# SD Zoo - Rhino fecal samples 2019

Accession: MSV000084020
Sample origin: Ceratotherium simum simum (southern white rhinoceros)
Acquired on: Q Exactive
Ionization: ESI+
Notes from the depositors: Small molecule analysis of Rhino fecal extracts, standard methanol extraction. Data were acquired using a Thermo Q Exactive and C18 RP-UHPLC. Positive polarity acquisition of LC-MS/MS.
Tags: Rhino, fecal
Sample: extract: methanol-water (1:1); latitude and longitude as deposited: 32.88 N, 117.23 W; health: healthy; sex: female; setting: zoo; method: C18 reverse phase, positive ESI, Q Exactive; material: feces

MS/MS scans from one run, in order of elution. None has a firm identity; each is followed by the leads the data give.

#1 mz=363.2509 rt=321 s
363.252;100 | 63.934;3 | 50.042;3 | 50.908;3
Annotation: Tentative composition C20H36NaO4+. This scan alone may not settle the call.

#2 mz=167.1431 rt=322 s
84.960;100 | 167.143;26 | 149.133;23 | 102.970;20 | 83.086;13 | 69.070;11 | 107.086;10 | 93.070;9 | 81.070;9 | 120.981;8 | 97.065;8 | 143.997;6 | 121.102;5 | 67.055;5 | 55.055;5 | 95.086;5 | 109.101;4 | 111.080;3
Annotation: The ion is C11H19O+. Much of the strong signal is not assigned to this ion.

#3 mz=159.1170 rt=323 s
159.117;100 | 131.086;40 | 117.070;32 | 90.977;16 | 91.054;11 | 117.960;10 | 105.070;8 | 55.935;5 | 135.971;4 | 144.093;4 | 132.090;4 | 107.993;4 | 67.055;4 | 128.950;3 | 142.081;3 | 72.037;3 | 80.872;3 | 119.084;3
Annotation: The ion is C12H15+. This scan alone may not settle the call.

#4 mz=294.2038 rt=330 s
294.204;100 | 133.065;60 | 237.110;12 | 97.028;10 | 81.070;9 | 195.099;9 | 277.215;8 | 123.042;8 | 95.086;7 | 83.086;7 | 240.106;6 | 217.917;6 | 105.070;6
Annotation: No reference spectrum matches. No formula scored well. Small ions: 95.086 C7H11+, 83.086 C6H11+, 81.070 C6H9+.

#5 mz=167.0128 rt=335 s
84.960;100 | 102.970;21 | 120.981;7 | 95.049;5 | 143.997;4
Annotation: Likely inorganic or metal-containing ion.

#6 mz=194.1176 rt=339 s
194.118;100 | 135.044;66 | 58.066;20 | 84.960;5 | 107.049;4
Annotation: Main product ions: 135.044 C8H7O2+, 58.066 C3H8N+. Tentatively (4-carboxyphenyl)methyl-trimethylazanium, C[N+](C)(C)Cc1ccc(C(=O)O)cc1 (C11H16NO2, [M]+).
Possible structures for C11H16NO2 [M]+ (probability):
- (4-carboxyphenyl)methyl-trimethylazanium, C[N+](C)(C)Cc1ccc(C(=O)O)cc1 (0.58)
- (3-carboxyphenyl)methyl-trimethylazanium, C[N+](C)(C)Cc1cccc(C(=O)O)c1 (0.06)
- none of these (0.36)

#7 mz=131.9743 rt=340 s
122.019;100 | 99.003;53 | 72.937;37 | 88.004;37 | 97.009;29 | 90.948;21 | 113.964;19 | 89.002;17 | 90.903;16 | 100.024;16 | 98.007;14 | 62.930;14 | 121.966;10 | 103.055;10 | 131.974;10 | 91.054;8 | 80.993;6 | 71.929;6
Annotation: Likely inorganic or metal-containing ion.

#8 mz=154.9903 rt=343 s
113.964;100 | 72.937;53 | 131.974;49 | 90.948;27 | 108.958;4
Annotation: Likely inorganic or metal-containing ion.
